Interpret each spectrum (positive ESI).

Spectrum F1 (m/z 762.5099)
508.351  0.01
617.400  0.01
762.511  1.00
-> C37H69N7NaO8+; most likely C37H69N7O8 as [M+Na]+. No structure assigned. This ion alone may not settle the call. Retention time: 5.8 min.

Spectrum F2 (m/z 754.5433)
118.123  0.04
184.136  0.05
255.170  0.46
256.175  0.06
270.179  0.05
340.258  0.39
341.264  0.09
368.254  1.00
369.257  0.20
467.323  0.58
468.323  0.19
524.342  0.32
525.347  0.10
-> Tentatively Hypocrin NPDG C, CCCCCCCC(=O)NC(C)(C)C(=O)NCC(=O)NC(CC(C)C)C(=O)NC(C)(C)C(=O)NCC(=O)NC(C(=O)NC(CO)CC(C)C)C(C)CC or a related isomer (C38H71N7O8, [M+H]+). Class: Polypeptides. Retention time: 6.0 min.
Annotated peaks: 118.123 = C6H16NO+ | 255.170 = C13H23N2O3+ | 270.179 = C8H24N5O5+ | 467.323 = C24H43N4O5+ | 524.342 = C21H46N7O8+

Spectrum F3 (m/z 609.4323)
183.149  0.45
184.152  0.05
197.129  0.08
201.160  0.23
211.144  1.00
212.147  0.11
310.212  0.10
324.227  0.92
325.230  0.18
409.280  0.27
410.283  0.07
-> C31H57N6O6+; most likely C31H56N6O6 as [M+H]+. No structure assigned. Retention time: 6.0 min.
Candidates for C31H56N6O6 [M+H]+, with the chance of each: 0.13 CCC(C)C(NC(=O)C1CCCN1)C(=O)NC(CC(C)C)C(=O)NC(C)(C)C(=O)N1CCCC1C(=O)NC(CO)C(C)C | 0.87 none of these
Annotated peaks: 183.149 = C10H19N2O+ | 197.129 = C10H17N2O2+ | 201.160 = C10H21N2O2+ | 211.144 = C11H19N2O2+

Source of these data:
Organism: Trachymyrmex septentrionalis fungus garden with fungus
Instrument: maXis
Study design: Fungus gardens of the ant Trachymyrmex septentrionalis colonized with the fungal strain JKS1884 were deconstructed into many sub-samples and extracted for metabolomics. The design maps chemistry across fungus garden pieces, with ants, blanks and standards as controls.
Extract: dichloromethane-methanol 2:1
Strain: JKS1884
Method: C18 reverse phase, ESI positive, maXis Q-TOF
Material: fungus garden
Project: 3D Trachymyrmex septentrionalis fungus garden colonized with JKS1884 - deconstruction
